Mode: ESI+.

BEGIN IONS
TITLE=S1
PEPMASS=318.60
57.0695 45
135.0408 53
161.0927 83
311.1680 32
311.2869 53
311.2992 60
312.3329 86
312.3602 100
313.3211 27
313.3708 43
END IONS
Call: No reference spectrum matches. No formula scored well. By mass alone: 57.0695 C4H9+. Retention 1673 s.

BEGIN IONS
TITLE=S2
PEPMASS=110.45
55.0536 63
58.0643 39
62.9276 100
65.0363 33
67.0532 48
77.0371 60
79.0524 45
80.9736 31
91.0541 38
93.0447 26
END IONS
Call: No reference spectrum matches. No formula scored well. Retention 1674 s.

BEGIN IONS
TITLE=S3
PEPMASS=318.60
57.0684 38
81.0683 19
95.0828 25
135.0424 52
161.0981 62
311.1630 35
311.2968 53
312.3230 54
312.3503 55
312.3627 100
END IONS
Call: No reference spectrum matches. No formula scored well. Retention 1674 s.

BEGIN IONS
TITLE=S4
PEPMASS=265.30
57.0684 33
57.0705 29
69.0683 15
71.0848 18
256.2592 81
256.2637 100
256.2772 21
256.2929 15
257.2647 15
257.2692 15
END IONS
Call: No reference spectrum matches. No formula scored well. Retention 1674 s.

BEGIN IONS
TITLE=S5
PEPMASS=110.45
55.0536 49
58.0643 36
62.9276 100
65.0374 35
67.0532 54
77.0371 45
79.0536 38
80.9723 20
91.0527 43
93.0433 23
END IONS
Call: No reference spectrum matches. No formula scored well. Retention 1673 s.

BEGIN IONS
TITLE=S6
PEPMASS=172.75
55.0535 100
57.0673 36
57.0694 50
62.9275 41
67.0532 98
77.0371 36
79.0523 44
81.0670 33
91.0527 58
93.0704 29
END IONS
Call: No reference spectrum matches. No formula scored well. Retention 1676 s.

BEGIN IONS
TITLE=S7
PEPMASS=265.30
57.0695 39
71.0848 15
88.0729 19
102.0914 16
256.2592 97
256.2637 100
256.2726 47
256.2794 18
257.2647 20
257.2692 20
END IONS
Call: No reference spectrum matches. No formula scored well. By mass alone: 57.0695 C4H9+. Retention 1674 s.

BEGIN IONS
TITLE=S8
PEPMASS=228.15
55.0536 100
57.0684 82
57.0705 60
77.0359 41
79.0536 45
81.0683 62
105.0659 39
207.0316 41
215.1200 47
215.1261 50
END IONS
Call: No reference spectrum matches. No formula scored well. Retention 1673 s.

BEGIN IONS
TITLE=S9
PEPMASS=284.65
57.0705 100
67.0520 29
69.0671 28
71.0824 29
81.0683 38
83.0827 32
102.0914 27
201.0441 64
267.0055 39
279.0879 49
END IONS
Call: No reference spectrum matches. No formula scored well. Retention 1676 s.

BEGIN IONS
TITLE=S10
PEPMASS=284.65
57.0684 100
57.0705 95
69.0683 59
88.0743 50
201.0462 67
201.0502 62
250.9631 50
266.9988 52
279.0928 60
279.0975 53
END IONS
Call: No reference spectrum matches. No formula scored well. Retention 1674 s.

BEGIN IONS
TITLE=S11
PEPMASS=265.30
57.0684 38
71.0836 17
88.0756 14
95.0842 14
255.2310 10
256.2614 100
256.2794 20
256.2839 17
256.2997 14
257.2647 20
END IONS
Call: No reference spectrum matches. No formula scored well. Retention 1675 s.

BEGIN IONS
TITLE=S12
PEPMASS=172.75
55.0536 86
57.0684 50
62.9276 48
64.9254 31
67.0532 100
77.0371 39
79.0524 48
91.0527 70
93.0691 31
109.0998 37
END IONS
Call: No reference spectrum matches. No formula scored well. Retention 1673 s.

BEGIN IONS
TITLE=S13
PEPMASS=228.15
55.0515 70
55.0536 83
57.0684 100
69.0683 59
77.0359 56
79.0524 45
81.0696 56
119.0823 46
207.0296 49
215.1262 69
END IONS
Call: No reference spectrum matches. No formula scored well. By mass alone: 81.0696 C6H9+. Retention 1674 s.

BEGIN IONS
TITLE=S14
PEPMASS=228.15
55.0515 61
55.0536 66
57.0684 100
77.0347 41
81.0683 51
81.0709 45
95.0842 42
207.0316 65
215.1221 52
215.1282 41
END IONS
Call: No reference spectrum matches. No formula scored well. Retention 1675 s.

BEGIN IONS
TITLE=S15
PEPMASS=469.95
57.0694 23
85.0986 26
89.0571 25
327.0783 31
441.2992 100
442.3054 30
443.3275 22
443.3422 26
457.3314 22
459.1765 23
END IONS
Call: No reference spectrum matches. No formula scored well. Retention 1676 s.

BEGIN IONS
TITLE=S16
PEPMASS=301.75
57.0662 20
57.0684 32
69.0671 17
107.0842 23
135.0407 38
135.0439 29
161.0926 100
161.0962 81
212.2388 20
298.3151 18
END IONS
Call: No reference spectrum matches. No formula scored well. Retention 1676 s.

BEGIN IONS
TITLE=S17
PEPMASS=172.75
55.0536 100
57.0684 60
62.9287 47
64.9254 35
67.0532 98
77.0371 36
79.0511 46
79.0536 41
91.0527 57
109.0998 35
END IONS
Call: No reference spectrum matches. No formula scored well. Retention 1674 s.

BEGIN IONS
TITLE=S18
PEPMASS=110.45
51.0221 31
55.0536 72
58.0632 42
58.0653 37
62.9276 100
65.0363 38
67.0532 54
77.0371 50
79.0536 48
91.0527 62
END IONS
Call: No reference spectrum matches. No formula scored well. Retention 1675 s.

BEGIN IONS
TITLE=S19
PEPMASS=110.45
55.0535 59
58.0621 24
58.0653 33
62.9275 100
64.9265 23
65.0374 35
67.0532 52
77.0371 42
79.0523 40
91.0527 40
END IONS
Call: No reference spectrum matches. No formula scored well. Retention 1676 s.

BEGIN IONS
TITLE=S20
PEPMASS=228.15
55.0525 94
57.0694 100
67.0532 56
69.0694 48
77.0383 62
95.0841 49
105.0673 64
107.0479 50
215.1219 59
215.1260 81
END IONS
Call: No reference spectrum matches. No formula scored well. By mass alone: 77.0383 C6H5+. Retention 1676 s.

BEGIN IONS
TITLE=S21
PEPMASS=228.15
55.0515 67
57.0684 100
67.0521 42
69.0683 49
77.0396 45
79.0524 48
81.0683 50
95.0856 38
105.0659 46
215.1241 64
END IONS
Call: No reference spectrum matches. No formula scored well. By mass alone: 95.0856 C7H11+. Retention 1674 s.

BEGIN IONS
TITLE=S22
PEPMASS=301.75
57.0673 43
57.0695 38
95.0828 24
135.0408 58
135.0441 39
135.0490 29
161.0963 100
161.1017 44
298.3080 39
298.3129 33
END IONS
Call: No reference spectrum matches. No formula scored well. By mass alone: 57.0695 C4H9+. Retention 1675 s.

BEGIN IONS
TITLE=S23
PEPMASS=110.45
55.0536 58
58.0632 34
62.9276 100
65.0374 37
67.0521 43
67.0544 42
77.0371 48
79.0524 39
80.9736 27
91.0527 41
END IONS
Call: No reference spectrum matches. No formula scored well. Retention 1673 s.

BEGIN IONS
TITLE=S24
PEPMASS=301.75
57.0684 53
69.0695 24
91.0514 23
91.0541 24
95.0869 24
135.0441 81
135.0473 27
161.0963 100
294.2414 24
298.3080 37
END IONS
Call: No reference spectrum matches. No formula scored well. By mass alone: 91.0541 C7H7+, 69.0695 C5H9+. Possible markers: 91.0541 (benzyl or tropylium). Retention 1674 s.

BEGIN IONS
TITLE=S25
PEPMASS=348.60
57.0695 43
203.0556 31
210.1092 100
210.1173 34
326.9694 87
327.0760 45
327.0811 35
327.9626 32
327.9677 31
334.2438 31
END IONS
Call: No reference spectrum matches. No formula scored well. By mass alone: 57.0695 C4H9+. Retention 1673 s.

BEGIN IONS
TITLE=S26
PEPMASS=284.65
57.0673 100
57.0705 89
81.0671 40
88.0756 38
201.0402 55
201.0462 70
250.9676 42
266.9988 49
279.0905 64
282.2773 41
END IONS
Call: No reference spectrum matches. No formula scored well. Retention 1674 s.

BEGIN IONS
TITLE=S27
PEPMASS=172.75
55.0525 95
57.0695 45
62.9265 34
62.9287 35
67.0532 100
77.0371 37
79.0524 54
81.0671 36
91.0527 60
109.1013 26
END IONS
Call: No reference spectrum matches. No formula scored well. Retention 1674 s.

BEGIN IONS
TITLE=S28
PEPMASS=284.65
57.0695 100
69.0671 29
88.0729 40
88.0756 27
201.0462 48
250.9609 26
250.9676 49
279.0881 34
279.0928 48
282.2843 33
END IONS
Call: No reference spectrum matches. No formula scored well. By mass alone: 57.0695 C4H9+. Retention 1673 s.

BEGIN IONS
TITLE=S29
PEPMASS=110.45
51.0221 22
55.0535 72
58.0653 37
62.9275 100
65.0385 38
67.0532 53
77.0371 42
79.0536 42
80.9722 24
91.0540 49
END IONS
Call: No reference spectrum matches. No formula scored well. Retention 1676 s.

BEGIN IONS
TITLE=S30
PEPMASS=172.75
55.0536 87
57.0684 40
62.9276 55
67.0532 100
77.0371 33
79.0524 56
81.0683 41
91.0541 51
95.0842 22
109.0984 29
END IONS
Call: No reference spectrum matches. No formula scored well. Retention 1675 s.

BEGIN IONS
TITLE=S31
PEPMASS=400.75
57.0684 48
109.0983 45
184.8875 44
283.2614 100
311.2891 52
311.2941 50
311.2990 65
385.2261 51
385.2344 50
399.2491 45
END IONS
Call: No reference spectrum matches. No formula scored well. Retention 1676 s.

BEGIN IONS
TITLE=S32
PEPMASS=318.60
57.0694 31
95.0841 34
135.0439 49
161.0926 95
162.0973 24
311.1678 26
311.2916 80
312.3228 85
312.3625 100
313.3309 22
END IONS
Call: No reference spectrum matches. No formula scored well. Retention 1676 s.

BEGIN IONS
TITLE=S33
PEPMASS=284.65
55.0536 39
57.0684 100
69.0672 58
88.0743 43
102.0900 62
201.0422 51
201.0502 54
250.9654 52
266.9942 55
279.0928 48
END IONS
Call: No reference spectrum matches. No formula scored well. Retention 1675 s.

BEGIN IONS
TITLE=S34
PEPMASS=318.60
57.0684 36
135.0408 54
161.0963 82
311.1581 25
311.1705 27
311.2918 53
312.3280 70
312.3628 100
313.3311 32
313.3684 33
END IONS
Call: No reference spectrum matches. No formula scored well. Retention 1674 s.

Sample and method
Species named by the depositors: Water
Study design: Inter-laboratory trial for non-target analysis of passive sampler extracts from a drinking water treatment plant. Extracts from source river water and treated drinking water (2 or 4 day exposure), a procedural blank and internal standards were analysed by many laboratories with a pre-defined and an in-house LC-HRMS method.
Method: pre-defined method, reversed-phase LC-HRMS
Material: drinking water passive sampler extract
Keywords: Network
MassIVE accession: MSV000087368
